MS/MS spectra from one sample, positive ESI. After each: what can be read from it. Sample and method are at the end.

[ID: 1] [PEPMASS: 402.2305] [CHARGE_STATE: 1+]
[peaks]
277.2154; 999 C18H29O2+
126.0220; 708 C2H8NO3S+
121.1014; 379 C9H13+
81.0700; 328 C6H9+
95.0854; 311 C7H11+
135.1170; 304 C10H15+
278.2196; 231
67.0546; 229 C5H7+
93.0698; 214 C7H9+
402.2316; 199 C20H36NO5S+ precursor
107.0868; 180
109.1012; 167 C8H13+
147.1168; 166 C11H15+
149.1327; 146 C11H17+
119.0857; 127 C9H11+
145.1011; 122 C11H13+
133.1029; 118
105.0699; 113 C8H9+
159.1188; 112
79.0543; 112 C6H7+
259.2050; 109 C18H27O+
131.0858; 104 C10H11+
123.1183; 102
69.0701; 92 C5H9+
249.2253; 90
175.1505; 90 C10H23S+
367.3040; 84
161.1348; 82 C9H21S+
END
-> A weak lead: FA 18:3;O amide of taurine, C20H35NO5S, [M+H]+. Eluted at 4.7 min.

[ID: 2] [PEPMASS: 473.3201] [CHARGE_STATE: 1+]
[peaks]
149.0963; 999 C10H13O+
107.0856; 647 C8H11+
109.1012; 626 C8H13+
159.1169; 573 C12H15+
119.0856; 530 C9H11+
147.1170; 514 C11H15+
135.1171; 500 C10H15+
133.1031; 490
95.0855; 471 C7H11+
93.0708; 457 C7H9+
121.1014; 450 C9H13+
187.1486; 444 C14H19+
173.1349; 437
81.0700; 403 C6H9+
145.1028; 368
185.1350; 356
217.1624; 351
123.1184; 330
149.1346; 324
161.1345; 322
409.3170; 321
191.1460; 306
447.2484; 293
455.3216; 290
189.1663; 288
199.1512; 275
427.3277; 272
201.1664; 250
END
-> Tentatively trihydroxycholestanoic acid, CC(CCCC(C)C1CCC2C3C(O)CC4CC(O)CCC4(C)C3CC(O)C12C)C(=O)O (C27H46O5, [M+Na]+). Likely class: Steroids and steroid derivatives. This ion alone may not settle the call. Eluted at 4.7 min.

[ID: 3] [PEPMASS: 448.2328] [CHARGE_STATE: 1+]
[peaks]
133.0648; 999 C9H9O+
413.3045; 618
395.2946; 378
297.1324; 272 C15H21O6+
95.0854; 271 C7H11+
159.1186; 236
81.0700; 222 C6H9+
147.1166; 190 C11H15+
109.1014; 187 C8H13+
145.1010; 186 C11H13+
153.0406; 170 C4H9O6+
107.0854; 165 C8H11+
271.2047; 158 C19H27O+
133.1017; 135 C10H13+
173.1326; 135 C13H17+
134.0683; 133
199.1479; 126 C15H19+
119.0855; 121 C9H11+
135.1169; 117 C10H15+
201.1644; 117 C15H21+
93.0702; 115 C7H9+
213.1640; 114 C16H21+
161.1326; 110 C12H17+
415.3271; 109
255.2140; 103
131.0871; 102
253.1975; 101
175.1506; 99
END
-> Ion formula probably C24H34NO7+. This ion alone may not settle the call. Eluted at 4.7 min.

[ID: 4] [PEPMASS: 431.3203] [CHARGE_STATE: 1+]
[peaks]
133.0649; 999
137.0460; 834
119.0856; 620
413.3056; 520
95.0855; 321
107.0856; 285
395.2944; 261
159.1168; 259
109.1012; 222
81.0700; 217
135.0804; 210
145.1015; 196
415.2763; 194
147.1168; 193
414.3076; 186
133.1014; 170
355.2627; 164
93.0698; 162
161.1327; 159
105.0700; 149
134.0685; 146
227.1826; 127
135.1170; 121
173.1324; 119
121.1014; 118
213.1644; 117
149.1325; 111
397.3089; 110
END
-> Fragments with one fitting formula: 173.1324 C13H17+, 161.1327 C12H17+, 159.1168 C12H15+, 149.1325 C11H17+, 147.1168 C11H15+, 145.1015 C11H13+, 135.1170 C10H15+, 133.1014 C10H13+, 121.1014 C9H13+, 119.0856 C9H11+, 109.1012 C8H13+, 107.0856 C8H11+, 105.0700 C8H9+, 95.0855 C7H11+, 93.0698 C7H9+, 81.0700 C6H9+. No confident formula. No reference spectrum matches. Eluted at 4.7 min.

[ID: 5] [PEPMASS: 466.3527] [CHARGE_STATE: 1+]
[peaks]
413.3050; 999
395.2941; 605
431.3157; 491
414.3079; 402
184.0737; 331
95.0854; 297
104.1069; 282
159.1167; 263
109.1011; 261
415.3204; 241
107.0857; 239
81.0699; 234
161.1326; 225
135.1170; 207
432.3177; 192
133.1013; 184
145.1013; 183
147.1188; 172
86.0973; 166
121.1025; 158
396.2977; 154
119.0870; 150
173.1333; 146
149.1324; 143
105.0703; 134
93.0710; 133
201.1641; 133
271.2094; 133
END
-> Mass differences fit H2O + NH3 to 431.3157. Candidate ion formulas, none certain: C27H48NO5+ 0.61. If C27H48NO5+: main product ions: 431.3157 C27H43O4+, 413.3050 C27H41O3+, 395.2941 C27H39O2+, 201.1641 C15H21+, 173.1333 C13H17+, 161.1326 C12H17+, 159.1167 C12H15+, 149.1324 C11H17+, 145.1013 C11H13+, 135.1170 C10H15+, 133.1013 C10H13+, 109.1011 C8H13+, 107.0857 C8H11+, 105.0703 C8H9+, 104.1069 C5H14NO+, 95.0854 C7H11+, 93.0710 C7H9+, 86.0973 C5H12N+, 81.0699 C6H9+. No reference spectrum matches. Eluted at 4.7 min.

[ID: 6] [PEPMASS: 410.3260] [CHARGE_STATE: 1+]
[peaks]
357.2783; 999 C24H37O2+ (2 H2O + NH3 lost)
394.1760; 510
358.2813; 338
81.0699; 168 C6H9+
319.1673; 160
95.0854; 133 C7H11+
147.1171; 133 C11H15+
109.1013; 132 C8H13+
135.1170; 128 C10H15+
121.1014; 123 C9H13+
161.1324; 107 C12H17+
107.0855; 103 C8H11+
339.2674; 102 C24H35O+ (H9NO3 lost)
175.1482; 97 C13H19+
348.1699; 89
201.1638; 89 C15H21+
215.1793; 88 C16H23+
149.1326; 88 C11H17+
243.2108; 75
119.0871; 74
133.1031; 70
93.0698; 61 C7H9+
356.2688; 60
189.1643; 60 C14H21+
181.1223; 60 C11H17O2+
321.2620; 56
247.1723; 55
261.1888; 55
END
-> Likely Deoxycholic acid, CC(CCC(=O)O)C1CCC2C3CCC4CC(O)CCC4(C)C3CC(O)C12C or a close isomer (C24H40O4, [M+NH4]+). Likely class: Steroids and steroid derivatives. Eluted at 4.7 min.
Candidates for C24H40O4 [M+NH4]+, with the chance of each: Deoxycholic acid, CC(CCC(=O)O)C1CCC2C3CCC4CC(O)CCC4(C)C3CC(O)C12C (0.40); Hyodeoxycholic acid, CC(CCC(=O)O)C1CCC2C3CC(O)C4CC(O)CCC4(C)C3CCC12C (0.08); ChenoDeoxyCholic acid, CC(CCC(=O)O)C1CCC2C3C(O)CC4CC(O)CCC4(C)C3CCC12C (0.08); CC(CCC(=O)O)C1CCC2C3CCC4CC(O)CCC4(C)C3C(O)CC12C (0.04); 11beta,12beta-Dihydroxy-5beta-cholan-24-oic Acid, CC(CCC(=O)O)C1CCC2C3CCC4CCCCC4(C)C3C(O)C(O)C12C (0.04); none of these (0.36)

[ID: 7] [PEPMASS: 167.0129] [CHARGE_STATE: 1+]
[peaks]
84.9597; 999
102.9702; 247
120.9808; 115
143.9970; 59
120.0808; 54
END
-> Likely inorganic or metal-containing ion. Eluted at 4.7 min.

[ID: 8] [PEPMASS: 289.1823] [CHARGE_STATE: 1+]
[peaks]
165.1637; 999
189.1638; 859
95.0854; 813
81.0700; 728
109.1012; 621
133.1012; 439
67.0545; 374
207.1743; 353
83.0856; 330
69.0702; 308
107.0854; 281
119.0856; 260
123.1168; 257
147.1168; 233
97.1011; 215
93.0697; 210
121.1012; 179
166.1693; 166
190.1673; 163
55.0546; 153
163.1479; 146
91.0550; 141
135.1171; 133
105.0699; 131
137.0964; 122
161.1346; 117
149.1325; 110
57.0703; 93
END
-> Candidate ion formulas, none certain: C15H29O3S+ 0.52. If C15H29O3S+: fragment formulas: 207.1743 C14H23O+, 189.1638 C14H21+, 165.1637 C12H21+, 163.1479 C12H19+, 149.1325 C11H17+, 147.1168 C11H15+, 137.0964 C9H13O+, 135.1171 C10H15+, 133.1012 C10H13+, 123.1168 C9H15+, 121.1012 C9H13+, 119.0856 C9H11+, 109.1012 C8H13+, 107.0854 C8H11+, 105.0699 C8H9+, 97.1011 C7H13+, 95.0854 C7H11+, 93.0697 C7H9+, 91.0550 C7H7+, 83.0856 C6H11+, 81.0700 C6H9+, 69.0702 C5H9+, 67.0545 C5H7+, 57.0703 C4H9+, 55.0546 C4H7+. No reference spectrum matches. Eluted at 4.7 min.

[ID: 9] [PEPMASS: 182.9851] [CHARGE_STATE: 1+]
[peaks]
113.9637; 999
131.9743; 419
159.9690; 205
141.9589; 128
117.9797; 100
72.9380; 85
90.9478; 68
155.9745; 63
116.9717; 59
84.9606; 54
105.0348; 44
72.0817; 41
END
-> Likely inorganic or metal-containing ion. Eluted at 4.7 min.

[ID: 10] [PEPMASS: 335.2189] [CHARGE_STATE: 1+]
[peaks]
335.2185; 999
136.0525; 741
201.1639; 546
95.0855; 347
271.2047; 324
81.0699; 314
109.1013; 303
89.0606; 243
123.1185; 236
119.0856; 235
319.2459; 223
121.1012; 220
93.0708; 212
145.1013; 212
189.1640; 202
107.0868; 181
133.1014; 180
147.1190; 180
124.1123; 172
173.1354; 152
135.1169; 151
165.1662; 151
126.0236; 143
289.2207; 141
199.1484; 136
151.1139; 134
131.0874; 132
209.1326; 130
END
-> Mass differences fit CH2O2 + H2O to 271.2047. Fragments with one fitting formula: 135.1169 C10H15+, 133.1014 C10H13+, 124.1123 C8H14N+, 121.1012 C9H13+, 119.0856 C9H11+, 109.1013 C8H13+, 95.0855 C7H11+, 93.0708 C7H9+, 89.0606 C4H9O2+, 81.0699 C6H9+. No confident formula. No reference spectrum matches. Eluted at 4.8 min.

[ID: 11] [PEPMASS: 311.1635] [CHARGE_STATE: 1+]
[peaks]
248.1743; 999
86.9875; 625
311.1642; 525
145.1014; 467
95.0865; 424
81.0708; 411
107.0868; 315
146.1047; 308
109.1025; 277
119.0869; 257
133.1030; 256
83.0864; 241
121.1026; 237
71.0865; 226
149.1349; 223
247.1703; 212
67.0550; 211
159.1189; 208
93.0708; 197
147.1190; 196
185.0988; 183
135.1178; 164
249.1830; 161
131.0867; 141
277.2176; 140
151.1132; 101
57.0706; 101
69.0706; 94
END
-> Ion formula probably C18H24NaO3+. This ion alone may not settle the call. Eluted at 4.8 min.

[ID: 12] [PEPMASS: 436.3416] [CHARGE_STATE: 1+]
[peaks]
373.2731; 999 C24H37O3+ (C2H9NO lost)
309.2567; 898 C23H33+
355.2630; 700 C24H35O2+ (C2H11NO2 lost)
145.1013; 448 C11H13+
436.3438; 420 C26H46NO4+ precursor
374.2805; 343 C24H38O3+•
356.2659; 330
391.2846; 307 C24H39O4+ (C2H7N lost)
310.2598; 285
95.0864; 274 C7H11+
81.0706; 270 C6H9+
107.0868; 242
147.1186; 223
161.1343; 215
109.1024; 200
337.2576; 193
119.0869; 186
399.3320; 183
159.1187; 175
135.1183; 171
93.0706; 164 C7H9+
69.0706; 160 C5H9+
133.1023; 159 C10H13+
121.1024; 154 C9H13+
149.0247; 149
149.1336; 147 C11H17+
67.0549; 101 C5H7+
215.1811; 95
END
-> Ion C26H46NO4+, likely [M+NH4]+ of C26H42O4; structure open. Likely class: Steroids and steroid derivatives. Eluted at 4.8 min.
Candidates for C26H42O4 [M+NH4]+, with the chance of each: CCOC(=O)CCC(C)C1CCC2C3CCC4CC(O)CCC4(C)C3CC(=O)C12C (in silico) (0.13); COC(=O)CCC(C)C1CCC2C3CCC4CC(OC)CCC4(C)C3CC(=O)C12C (0.06); none of these (0.81)

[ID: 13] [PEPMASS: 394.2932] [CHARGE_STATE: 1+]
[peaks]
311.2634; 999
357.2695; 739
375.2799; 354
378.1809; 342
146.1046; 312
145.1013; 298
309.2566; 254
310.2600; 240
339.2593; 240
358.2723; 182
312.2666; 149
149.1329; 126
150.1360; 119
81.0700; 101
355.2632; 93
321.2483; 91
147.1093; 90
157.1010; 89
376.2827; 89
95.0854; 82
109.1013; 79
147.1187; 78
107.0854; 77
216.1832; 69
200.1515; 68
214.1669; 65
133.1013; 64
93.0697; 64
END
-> Ion formula probably C23H40NO4+. This scan alone may not settle the call. Eluted at 4.8 min.

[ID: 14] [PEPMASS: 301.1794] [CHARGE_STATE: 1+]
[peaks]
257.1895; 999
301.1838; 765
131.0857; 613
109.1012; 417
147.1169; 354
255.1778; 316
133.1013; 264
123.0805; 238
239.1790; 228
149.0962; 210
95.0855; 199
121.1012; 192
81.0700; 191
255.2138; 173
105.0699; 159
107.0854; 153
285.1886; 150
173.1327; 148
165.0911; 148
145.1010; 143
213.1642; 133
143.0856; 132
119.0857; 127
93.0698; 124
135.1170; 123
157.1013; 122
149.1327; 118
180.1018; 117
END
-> Mass differences fit CO2 to 257.1895. Candidate ion formulas, none certain: C19H25O3+ 0.82. If C19H25O3+: fragments: 257.1895 C18H25O+, 239.1790 C18H23+, 213.1642 C16H21+, 173.1327 C13H17+, 165.0911 C10H13O2+, 157.1013 C12H13+, 149.1327 C11H17+, 149.0962 C10H13O+, 147.1169 C11H15+, 145.1010 C11H13+, 143.0856 C11H11+, 135.1170 C10H15+, 133.1013 C10H13+, 131.0857 C10H11+, 123.0805 C8H11O+, 121.1012 C9H13+, 119.0857 C9H11+, 109.1012 C8H13+, 107.0854 C8H11+, 105.0699 C8H9+, 95.0855 C7H11+, 93.0698 C7H9+, 81.0700 C6H9+. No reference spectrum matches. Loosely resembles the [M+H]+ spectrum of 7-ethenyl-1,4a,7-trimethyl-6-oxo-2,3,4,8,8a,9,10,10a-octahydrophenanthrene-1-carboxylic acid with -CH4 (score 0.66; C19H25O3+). Eluted at 4.8 min.

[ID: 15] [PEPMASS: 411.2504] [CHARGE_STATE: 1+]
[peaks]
411.2503; 999 C24H36NaO4+ precursor
395.2940; 46
357.2763; 32
95.0855; 29 C7H11+
81.0699; 26 C6H9+
107.0855; 23 C8H11+
159.1166; 22 C12H15+
133.1016; 22 C10H13+
109.1012; 19 C8H13+
121.1015; 18 C9H13+
93.0697; 18 C7H9+
145.1011; 17 C11H13+
161.1346; 15
119.0859; 15 C9H11+
147.1174; 14 C11H15+
378.1875; 14
375.2866; 13
133.0665; 13
135.1187; 13
311.2680; 13
157.1031; 11
149.1343; 11
97.1020; 11 C7H13+
105.0709; 11 C8H9+
358.2868; 10
69.0706; 10 C5H9+
173.1351; 10
67.0549; 8 C5H7+
END
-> Ion C24H36NaO4+, likely [M+Na]+ of C24H36O4; structure open. Eluted at 4.9 min.

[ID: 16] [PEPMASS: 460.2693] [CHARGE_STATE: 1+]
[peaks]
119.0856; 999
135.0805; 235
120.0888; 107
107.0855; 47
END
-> Fragments with one fitting formula: 119.0856 C9H11+. No confident formula. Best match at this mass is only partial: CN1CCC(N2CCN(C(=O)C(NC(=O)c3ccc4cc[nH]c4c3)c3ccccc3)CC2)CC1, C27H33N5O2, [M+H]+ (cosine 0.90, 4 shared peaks). Eluted at 4.9 min.

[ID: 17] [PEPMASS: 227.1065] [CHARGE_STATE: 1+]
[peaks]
227.1065; 999 C15H15O2+ precursor
117.0699; 383 C9H9+
149.0597; 310 C9H9O2+ (C6H6 lost)
91.0542; 214 C7H7+
121.0648; 185 C8H9O+
167.0855; 95 C13H11+ (C2H4O2 lost)
143.0856; 89 C11H11+ (C4H4O2 lost)
123.0441; 73 C7H7O2+
129.0699; 70 C10H9+ (C5H6O2 lost)
135.0441; 67 C8H7O2+ (C7H8 lost)
131.0856; 63 C10H11+ (C5H4O2 lost)
212.0831; 56 C14H12O2+•
195.0804; 54 C14H11O+ (CH4O lost)
97.0283; 50 C5H5O2+
103.0542; 48 C8H7+
105.0699; 47 C8H9+
118.0732; 46
194.0726; 44 C14H10O+•
209.0962; 33 C15H13O+ (H2O lost)
150.0630; 33
107.0491; 31 C7H7O+
115.0542; 29 C9H7+
141.0699; 27 C11H9+ (C4H6O2 lost)
166.0776; 26
177.0699; 24 C14H9+ (CH6O2 lost)
181.1011; 23 C14H13+ (CH2O2 lost)
165.0698; 21 C13H9+ (C2H6O2 lost)
122.0682; 19
END
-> Tentatively Pinosylvin methyl ether, COc1cc(O)cc(C=Cc2ccccc2)c1 (C15H14O2, [M+H]+). Likely class: Stilbenes. Eluted at 4.9 min.
Candidates for C15H14O2 [M+H]+, with the chance of each: Pinosylvin methyl ether, COc1cc(O)cc(C=Cc2ccccc2)c1 (0.65); C=C1C(OC)=CC(=O)C1C=Cc1ccccc1 (0.04); 5-methoxy-2-[(E)-2-phenylethenyl]phenol, COc1ccc(C=Cc2ccccc2)c(O)c1 (0.03); none of these (0.28)

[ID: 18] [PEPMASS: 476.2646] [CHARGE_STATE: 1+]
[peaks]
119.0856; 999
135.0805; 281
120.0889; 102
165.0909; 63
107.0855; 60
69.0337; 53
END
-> Fragments with one fitting formula: 119.0856 C9H11+, 107.0855 C8H11+. No confident formula. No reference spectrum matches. Eluted at 4.9 min.

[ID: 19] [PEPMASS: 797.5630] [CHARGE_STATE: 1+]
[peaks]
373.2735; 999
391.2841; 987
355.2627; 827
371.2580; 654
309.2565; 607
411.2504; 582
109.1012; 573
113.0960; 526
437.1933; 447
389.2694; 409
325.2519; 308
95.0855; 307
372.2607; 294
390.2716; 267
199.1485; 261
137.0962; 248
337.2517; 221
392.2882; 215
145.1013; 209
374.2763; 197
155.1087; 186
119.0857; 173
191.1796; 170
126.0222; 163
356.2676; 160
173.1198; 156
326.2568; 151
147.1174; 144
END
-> Fragments with one fitting formula: 147.1174 C11H15+, 145.1013 C11H13+, 119.0857 C9H11+, 109.1012 C8H13+, 95.0855 C7H11+. No confident formula. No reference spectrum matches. Eluted at 4.9 min.

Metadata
Source: Mus musculus
Mass spectrometer: Q-Exactive
Preparation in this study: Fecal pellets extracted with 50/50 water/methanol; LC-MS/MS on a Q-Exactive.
Cage: 4
Dose: 8 weeks
Medium: high-fat diet
Setting: On counter
Latitude and longitude as deposited: 32.84 N, 117.26 W
Extract: 50/50 water/methanol
Time: collection 7
Material: feces
Treatment: room air control
Genotype: LDLR knockout
Study: Mouse Fecal Metabolites
Accession: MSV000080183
